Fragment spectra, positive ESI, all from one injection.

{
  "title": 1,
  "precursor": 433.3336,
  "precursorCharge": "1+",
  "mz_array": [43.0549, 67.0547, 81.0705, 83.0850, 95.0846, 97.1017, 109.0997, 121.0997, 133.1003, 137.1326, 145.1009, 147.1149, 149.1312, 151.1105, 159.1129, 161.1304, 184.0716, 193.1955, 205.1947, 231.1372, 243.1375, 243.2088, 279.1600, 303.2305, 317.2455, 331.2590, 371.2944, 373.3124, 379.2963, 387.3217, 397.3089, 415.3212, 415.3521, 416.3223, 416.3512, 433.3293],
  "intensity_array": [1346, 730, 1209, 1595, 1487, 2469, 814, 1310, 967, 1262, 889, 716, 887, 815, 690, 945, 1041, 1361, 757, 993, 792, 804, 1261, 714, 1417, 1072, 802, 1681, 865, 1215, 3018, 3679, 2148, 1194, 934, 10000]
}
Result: Tentative composition C27H45O4+. Estimated probability 0.84.
Candidates for C27H44O4 [M+H]+, with the chance of each: Calcitetrol, C=C1C(=CC=C2CCCC3(C)C2CCC3C(C)CCC(O)C(C)(C)O)CC(O)CC1O, p=11%; CC(CO)CCC1OC2CC3C4CCC5CC(O)CCC5(C)C4CC(=O)C3(C)C2C1C, p=3%; something else, p=86%
Assigned peaks: m/z 433.3293 C27H45O4+ precursor; m/z 415.3212 C27H43O3+ loss of H2O; m/z 397.3089 C27H41O2+ loss of 2 H2O; m/z 379.2963 C27H39O+ loss of 3 H2O; m/z 371.2944 C25H39O2+ loss of C2H6O2; m/z 317.2455 C21H33O2+; m/z 303.2305 C20H31O2+; m/z 279.1600 C16H23O4+; m/z 243.2088 C18H27+; m/z 231.1372 C15H19O2+; m/z 205.1947 C15H25+; m/z 193.1955 C14H25+; m/z 184.0716 C9H12O4+•; m/z 151.1105 C10H15O+; m/z 149.1312 C11H17+; m/z 145.1009 C11H13+; m/z 137.1326 C10H17+; m/z 133.1003 C10H13+; m/z 121.0997 C9H13+; m/z 109.0997 C8H13+; m/z 97.1017 C7H13+; m/z 95.0846 C7H11+; m/z 83.0850 C6H11+; m/z 81.0705 C6H9+; m/z 67.0547 C5H7+; m/z 43.0549 C3H7+

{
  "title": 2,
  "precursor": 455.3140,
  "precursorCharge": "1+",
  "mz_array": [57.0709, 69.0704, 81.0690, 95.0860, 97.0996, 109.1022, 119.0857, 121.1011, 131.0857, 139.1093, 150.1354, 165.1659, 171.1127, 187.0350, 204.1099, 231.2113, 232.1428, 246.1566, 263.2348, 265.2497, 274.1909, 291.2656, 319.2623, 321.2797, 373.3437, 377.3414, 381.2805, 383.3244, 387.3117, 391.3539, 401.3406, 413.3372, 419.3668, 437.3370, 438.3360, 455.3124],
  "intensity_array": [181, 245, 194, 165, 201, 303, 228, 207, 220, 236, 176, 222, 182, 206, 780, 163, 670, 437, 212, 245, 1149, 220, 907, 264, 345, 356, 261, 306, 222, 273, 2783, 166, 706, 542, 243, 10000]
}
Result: Tentative composition C27H44NaO4+. This ion alone may not settle the call.

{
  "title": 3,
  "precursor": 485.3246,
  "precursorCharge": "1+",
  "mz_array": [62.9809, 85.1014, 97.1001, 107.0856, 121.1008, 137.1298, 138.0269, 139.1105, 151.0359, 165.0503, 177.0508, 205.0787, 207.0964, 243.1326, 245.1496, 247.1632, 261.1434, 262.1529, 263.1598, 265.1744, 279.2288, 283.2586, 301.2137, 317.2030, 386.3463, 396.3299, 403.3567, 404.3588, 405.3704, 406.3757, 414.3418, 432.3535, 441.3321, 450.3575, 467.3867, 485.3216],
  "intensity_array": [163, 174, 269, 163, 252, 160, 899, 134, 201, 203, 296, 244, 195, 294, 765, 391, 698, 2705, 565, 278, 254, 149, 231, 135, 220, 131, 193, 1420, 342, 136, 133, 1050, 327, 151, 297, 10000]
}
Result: Losses from the precursor: CO2 to 441.3321. Low-mass fragments fit 121.1008 C9H13+, 107.0856 C8H11+, 97.1001 C7H13+, 85.1014 C6H13+. No confident formula. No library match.

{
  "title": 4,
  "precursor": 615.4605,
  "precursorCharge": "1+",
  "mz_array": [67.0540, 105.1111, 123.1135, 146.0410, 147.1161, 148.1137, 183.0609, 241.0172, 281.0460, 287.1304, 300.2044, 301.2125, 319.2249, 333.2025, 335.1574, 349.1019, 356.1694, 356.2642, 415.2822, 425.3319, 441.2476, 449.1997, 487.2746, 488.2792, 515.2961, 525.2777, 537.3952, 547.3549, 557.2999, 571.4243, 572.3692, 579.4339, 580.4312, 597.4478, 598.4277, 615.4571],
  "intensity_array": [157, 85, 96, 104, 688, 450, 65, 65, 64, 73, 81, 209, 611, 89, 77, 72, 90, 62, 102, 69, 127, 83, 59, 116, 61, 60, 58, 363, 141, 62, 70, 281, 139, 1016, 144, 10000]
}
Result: Tentative composition C38H63O6+. Estimated probability 0.55.
Assigned peaks: m/z 615.4571 C38H63O6+ precursor; m/z 597.4478 C38H61O5+ loss of H2O; m/z 537.3952 C35H53O4+ loss of C3H10O2; m/z 415.2822 C26H39O4+; m/z 319.2249 C20H31O3+; m/z 147.1161 C11H15+; m/z 67.0540 C5H7+

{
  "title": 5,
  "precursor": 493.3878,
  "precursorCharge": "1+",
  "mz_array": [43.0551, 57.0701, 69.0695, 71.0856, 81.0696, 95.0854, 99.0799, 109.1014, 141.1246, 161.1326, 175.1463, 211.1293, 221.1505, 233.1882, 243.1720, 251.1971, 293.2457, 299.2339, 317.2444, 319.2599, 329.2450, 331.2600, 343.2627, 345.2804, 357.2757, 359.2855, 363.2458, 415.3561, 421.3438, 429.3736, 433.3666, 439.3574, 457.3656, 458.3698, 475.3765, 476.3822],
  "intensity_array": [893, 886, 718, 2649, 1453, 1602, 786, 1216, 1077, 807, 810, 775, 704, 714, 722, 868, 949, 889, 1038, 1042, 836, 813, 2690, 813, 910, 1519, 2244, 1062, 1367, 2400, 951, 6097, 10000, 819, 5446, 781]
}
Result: Likely formula C30H52O5 ([M+H]+, ion C30H53O5+). Estimated probability 0.80.
Assigned peaks: m/z 475.3765 C30H51O4+ loss of H2O; m/z 457.3656 C30H49O3+ loss of 2 H2O; m/z 439.3574 C30H47O2+ loss of 3 H2O; m/z 433.3666 C28H49O3+ loss of C2H4O2; m/z 429.3736 C29H49O2+ loss of CH2O2 + H2O; m/z 421.3438 C30H45O+ loss of H8O4; m/z 415.3561 C28H47O2+ loss of C2H6O3; m/z 345.2804 C23H37O2+; m/z 331.2600 C22H35O2+; m/z 317.2444 C21H33O2+; m/z 293.2457 C19H33O2+; m/z 243.1720 C17H23O+; m/z 233.1882 C16H25O+; m/z 175.1463 C13H19+; m/z 161.1326 C12H17+; m/z 109.1014 C8H13+; m/z 99.0799 C6H11O+; m/z 95.0854 C7H11+; m/z 81.0696 C6H9+; m/z 71.0856 C5H11+; m/z 69.0695 C5H9+; m/z 57.0701 C4H9+; m/z 43.0551 C3H7+

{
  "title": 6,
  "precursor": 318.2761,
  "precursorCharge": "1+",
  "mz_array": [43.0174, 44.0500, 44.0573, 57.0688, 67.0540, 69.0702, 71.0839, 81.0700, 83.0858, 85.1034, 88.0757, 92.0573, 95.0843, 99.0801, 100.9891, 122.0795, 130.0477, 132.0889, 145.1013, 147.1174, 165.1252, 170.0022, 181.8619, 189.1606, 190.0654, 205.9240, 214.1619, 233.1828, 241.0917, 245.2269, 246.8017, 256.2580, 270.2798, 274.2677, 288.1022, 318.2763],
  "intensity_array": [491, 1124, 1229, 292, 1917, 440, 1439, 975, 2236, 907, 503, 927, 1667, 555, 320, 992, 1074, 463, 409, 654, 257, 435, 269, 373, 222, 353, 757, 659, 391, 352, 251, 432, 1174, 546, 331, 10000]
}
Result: Low-mass fragments fit 88.0757 C4H10NO+, 83.0858 C6H11+, 81.0700 C6H9+, 69.0702 C5H9+, 67.0540 C5H7+, 57.0688 C4H9+, 44.0500 C2H6N+, 43.0174 C2H3O+. No confident formula. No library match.

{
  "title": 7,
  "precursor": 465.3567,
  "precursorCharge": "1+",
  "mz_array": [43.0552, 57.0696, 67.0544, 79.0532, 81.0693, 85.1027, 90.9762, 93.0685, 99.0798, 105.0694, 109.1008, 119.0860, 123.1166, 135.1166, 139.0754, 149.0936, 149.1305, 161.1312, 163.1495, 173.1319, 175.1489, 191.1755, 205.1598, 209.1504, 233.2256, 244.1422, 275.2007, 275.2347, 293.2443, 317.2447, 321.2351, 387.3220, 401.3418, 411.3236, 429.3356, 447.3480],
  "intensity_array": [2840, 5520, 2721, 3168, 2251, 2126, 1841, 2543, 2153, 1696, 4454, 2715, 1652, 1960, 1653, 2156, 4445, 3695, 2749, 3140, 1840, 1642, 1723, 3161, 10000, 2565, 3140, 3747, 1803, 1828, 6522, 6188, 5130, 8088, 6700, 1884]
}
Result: Losses from the precursor: H2O to 447.3480, 2 H2O to 429.3356, 3 H2O to 411.3236, CH2O2 + H2O to 401.3418. Low-mass fragments fit 173.1319 C13H17+, 135.1166 C10H15+, 123.1166 C9H15+, 119.0860 C9H11+, 109.1008 C8H13+, 105.0694 C8H9+, 81.0693 C6H9+, 67.0544 C5H7+, 57.0696 C4H9+, 43.0552 C3H7+. No confident formula. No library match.

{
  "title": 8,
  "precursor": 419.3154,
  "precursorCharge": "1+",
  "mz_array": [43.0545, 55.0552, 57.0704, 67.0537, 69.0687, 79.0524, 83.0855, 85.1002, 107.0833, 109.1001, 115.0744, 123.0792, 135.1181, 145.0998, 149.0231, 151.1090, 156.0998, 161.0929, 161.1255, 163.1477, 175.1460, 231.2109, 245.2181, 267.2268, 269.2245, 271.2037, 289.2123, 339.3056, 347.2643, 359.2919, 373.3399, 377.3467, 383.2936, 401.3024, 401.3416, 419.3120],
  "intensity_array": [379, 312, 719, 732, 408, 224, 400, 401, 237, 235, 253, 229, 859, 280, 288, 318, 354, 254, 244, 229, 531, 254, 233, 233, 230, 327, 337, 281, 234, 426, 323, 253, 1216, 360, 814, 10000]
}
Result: Tentative composition C26H43O4+. Estimated probability 0.80.
Assigned peaks: m/z 419.3120 C26H43O4+ precursor; m/z 401.3024 C26H41O3+ loss of H2O; m/z 383.2936 C26H39O2+ loss of 2 H2O; m/z 359.2919 C24H39O2+ loss of C2H4O2; m/z 339.3056 C25H39+ loss of CH4O4; m/z 271.2037 C19H27O+; m/z 269.2245 C20H29+; m/z 231.2109 C17H27+; m/z 163.1477 C12H19+; m/z 149.0231 C8H5O3+; m/z 145.0998 C11H13+; m/z 123.0792 C8H11O+; m/z 115.0744 C6H11O2+; m/z 109.1001 C8H13+; m/z 85.1002 C6H13+; m/z 83.0855 C6H11+; m/z 69.0687 C5H9+; m/z 67.0537 C5H7+; m/z 57.0704 C4H9+; m/z 55.0552 C4H7+; m/z 43.0545 C3H7+

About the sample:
Species: Homo sapiens
Mass spectrometer: 6545 Q-TOF LC/MS
Title: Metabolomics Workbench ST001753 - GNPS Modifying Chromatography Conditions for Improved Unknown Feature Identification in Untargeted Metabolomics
